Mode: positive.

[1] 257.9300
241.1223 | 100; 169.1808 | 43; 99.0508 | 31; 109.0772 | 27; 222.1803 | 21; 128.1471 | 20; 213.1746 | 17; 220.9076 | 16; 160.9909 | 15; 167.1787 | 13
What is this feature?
Unassigned. Retention time: 247 s.

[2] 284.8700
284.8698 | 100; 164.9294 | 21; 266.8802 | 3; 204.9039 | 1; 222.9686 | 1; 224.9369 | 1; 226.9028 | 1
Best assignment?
Likely inorganic or metal-containing ion. Retention time: 262 s.

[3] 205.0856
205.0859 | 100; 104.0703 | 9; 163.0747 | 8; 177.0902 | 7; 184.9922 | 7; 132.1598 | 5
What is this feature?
Tentative composition C12H13O3+. A better scan would help confirm this. Retention time: 288 s.

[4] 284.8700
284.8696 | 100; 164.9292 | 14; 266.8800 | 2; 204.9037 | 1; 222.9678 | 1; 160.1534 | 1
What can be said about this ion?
Likely inorganic or metal-containing ion. Retention time: 301 s.

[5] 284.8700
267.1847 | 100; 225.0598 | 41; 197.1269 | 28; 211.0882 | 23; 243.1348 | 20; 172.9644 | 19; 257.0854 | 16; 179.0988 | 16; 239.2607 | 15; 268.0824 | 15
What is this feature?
Likely inorganic or metal-containing ion. A better scan would help confirm this. Retention time: 291 s.

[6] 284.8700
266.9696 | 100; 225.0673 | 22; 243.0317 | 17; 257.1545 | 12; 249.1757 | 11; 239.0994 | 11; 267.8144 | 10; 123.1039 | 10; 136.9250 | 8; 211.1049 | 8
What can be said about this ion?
Likely inorganic or metal-containing ion. A better scan would help confirm this. Retention time: 263 s.

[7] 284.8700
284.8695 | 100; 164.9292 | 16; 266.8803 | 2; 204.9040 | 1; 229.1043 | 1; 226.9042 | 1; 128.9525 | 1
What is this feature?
Likely inorganic or metal-containing ion. Retention time: 290 s.

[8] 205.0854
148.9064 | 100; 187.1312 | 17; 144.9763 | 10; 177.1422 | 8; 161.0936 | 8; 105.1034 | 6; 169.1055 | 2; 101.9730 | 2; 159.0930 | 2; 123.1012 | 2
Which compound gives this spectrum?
Tentative composition C12H13O3+. A better scan would help confirm this. Some main peaks are unassigned, so the spectrum may be mixed. Retention time: 328 s.

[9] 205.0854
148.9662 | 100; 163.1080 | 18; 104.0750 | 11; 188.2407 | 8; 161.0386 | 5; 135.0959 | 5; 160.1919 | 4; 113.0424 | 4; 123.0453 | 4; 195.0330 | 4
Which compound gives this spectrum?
Tentative composition C12H13O3+. A better scan would help confirm this. Some main peaks are unassigned, so the spectrum may be mixed. Retention time: 299 s.

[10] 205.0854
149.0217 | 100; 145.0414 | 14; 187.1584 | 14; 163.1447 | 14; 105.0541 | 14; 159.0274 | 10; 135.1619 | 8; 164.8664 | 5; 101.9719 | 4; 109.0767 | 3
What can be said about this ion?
Tentative composition C12H13O3+. A better scan would help confirm this. Some main peaks are unassigned, so the spectrum may be mixed. Retention time: 309 s.

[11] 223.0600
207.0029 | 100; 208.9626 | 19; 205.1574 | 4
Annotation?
Likely siloxane background ion. A better scan would help confirm this. Retention time: 305 s.

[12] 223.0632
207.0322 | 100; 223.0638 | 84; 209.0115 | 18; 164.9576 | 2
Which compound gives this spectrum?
Likely siloxane background ion. Retention time: 314 s.

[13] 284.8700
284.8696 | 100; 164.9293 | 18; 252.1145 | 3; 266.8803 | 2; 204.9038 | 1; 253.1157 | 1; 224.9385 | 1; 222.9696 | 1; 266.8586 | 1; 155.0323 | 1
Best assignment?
Likely inorganic or metal-containing ion. Retention time: 280 s.

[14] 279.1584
149.0231 | 100 (C8H5O3+); 260.8626 | 5; 279.1556 | 3; 243.1274 | 2; 154.9263 | 1; 263.8988 | 1
What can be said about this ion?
Likely formula C16H22O4 ([M+H]+, ion C16H23O4+). Retention time: 271 s.
Candidates for C16H22O4 [M+H]+, with the chance of each: Dibutyl phthalate, CCCCOC(=O)c1ccccc1C(=O)OCCCC: 0.30 | Diisobutyl phthalate, CC(C)COC(=O)c1ccccc1C(=O)OCC(C)C: 0.05 | Octyl hydrogen phthalate, CCCCCCCCOC(=O)c1ccccc1C(=O)O: 0.04 | none of these: 0.61

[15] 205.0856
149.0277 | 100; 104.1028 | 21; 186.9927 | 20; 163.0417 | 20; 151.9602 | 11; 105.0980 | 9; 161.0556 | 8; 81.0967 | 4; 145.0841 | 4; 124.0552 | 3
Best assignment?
Tentative composition C12H13O3+. A better scan would help confirm this. Some main peaks are unassigned, so the spectrum may be mixed. Retention time: 246 s.

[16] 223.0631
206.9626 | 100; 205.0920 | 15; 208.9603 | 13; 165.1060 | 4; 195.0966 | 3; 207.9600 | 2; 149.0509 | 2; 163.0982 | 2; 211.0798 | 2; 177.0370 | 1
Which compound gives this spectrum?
Likely siloxane background ion. A better scan would help confirm this. Retention time: 323 s.

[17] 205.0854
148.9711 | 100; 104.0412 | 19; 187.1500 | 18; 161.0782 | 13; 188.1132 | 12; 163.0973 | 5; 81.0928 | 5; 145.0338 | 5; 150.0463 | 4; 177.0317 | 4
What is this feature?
Tentative composition C12H13O3+. A better scan would help confirm this. Some main peaks are unassigned, so the spectrum may be mixed. Retention time: 338 s.

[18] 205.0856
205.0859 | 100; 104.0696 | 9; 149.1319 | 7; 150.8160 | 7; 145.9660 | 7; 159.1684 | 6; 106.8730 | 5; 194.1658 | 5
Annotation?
Tentative composition C12H13O3+. A better scan would help confirm this. Retention time: 319 s.

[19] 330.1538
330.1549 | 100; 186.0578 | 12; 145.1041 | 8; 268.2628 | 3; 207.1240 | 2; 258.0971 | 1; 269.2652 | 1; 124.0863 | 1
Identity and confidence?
Formula candidates: C19H24NO2S+ (72% of fragment height). Retention time: 296 s.

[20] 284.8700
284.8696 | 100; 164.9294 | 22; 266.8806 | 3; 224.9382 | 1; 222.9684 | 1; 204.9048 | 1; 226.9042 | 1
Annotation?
Likely inorganic or metal-containing ion. Retention time: 251 s.

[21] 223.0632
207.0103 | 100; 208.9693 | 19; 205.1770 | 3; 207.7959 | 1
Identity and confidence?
Likely siloxane background ion. A better scan would help confirm this. Retention time: 315 s.

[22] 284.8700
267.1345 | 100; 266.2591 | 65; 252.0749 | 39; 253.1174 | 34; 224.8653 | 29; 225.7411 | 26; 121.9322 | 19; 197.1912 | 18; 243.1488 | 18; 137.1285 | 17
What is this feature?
Likely inorganic or metal-containing ion. A better scan would help confirm this. Retention time: 281 s.

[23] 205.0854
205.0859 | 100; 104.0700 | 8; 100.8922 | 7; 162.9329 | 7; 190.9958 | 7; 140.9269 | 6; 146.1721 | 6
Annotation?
Tentative composition C12H13O3+. A better scan would help confirm this. Retention time: 308 s.

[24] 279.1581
149.0230 | 100 (C8H5O3+); 260.8616 | 3; 137.0276 | 1; 109.9895 | 1
What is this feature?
Likely formula C16H22O4 ([M+H]+, ion C16H23O4+). Likely class: Benzene and substituted derivatives. Retention time: 292 s.
Candidates for C16H22O4 [M+H]+, with the chance of each: Dibutyl phthalate, CCCCOC(=O)c1ccccc1C(=O)OCCCC: 0.30 | Octyl hydrogen phthalate, CCCCCCCCOC(=O)c1ccccc1C(=O)O: 0.04 | Diisobutyl phthalate, CC(C)COC(=O)c1ccccc1C(=O)OCC(C)C: 0.03 | none of these: 0.63

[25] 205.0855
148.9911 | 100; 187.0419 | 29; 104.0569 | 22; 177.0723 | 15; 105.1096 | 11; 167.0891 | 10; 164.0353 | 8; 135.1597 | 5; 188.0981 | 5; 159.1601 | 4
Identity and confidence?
Tentative composition C12H13O3+. A better scan would help confirm this. Some main peaks are unassigned, so the spectrum may be mixed. Retention time: 257 s.

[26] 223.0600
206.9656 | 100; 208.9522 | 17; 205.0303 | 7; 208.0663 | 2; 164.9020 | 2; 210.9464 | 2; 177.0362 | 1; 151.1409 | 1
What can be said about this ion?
Likely siloxane background ion. A better scan would help confirm this. Retention time: 242 s.

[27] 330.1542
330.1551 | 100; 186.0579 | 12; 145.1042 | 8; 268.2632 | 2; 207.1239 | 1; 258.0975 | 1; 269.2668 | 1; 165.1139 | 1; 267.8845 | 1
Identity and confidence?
Formula candidates: C19H24NO2S+ (75% of fragment height). Retention time: 274 s.

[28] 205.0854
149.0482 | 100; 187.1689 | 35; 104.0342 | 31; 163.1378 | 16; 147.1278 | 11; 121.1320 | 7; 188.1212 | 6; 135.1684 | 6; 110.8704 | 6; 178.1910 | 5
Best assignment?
Tentative composition C12H13O3+. A better scan would help confirm this. Some main peaks are unassigned, so the spectrum may be mixed. Retention time: 268 s.

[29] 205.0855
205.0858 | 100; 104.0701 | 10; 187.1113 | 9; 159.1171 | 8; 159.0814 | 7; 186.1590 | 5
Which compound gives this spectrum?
Tentative composition C12H13O3+. Retention time: 256 s.

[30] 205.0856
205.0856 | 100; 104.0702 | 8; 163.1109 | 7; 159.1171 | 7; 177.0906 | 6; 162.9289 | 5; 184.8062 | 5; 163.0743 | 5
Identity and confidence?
Tentative composition C12H13O3+. A better scan would help confirm this. Retention time: 245 s.

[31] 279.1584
149.0231 | 100 (C8H5O3+); 100.8755 | 2; 109.0536 | 2; 245.8277 | 2; 251.0132 | 2; 92.9028 | 1; 249.9865 | 1; 250.0287 | 1
Which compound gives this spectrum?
Likely formula C16H22O4 ([M+H]+, ion C16H23O4+). Retention time: 303 s.
Candidates for C16H22O4 [M+H]+, with the chance of each: Diisobutyl phthalate, CC(C)COC(=O)c1ccccc1C(=O)OCC(C)C: 0.30 | Dibutyl phthalate, CCCCOC(=O)c1ccccc1C(=O)OCCCC: 0.05 | Octyl hydrogen phthalate, CCCCCCCCOC(=O)c1ccccc1C(=O)O: 0.04 | none of these: 0.61

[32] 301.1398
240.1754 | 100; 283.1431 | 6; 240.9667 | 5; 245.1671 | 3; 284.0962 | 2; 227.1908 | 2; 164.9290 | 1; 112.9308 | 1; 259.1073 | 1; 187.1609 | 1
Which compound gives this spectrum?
Ion formula C16H22NaO4+; adduct and structure open. Another ion of the same compound would help confirm this. Retention time: 339 s.

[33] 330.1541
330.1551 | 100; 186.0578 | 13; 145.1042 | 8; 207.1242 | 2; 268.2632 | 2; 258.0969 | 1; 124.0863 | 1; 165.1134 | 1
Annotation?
Formula candidates: C19H24NO2S+ (82% of fragment height). Retention time: 264 s.

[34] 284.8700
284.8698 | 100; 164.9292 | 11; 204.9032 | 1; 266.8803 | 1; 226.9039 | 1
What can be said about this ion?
Likely inorganic or metal-containing ion. Retention time: 329 s.

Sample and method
MS platform: LTQ Velos ETD
Method: lipidomics LC-MS/MS positive mode
Run type: blank
Project: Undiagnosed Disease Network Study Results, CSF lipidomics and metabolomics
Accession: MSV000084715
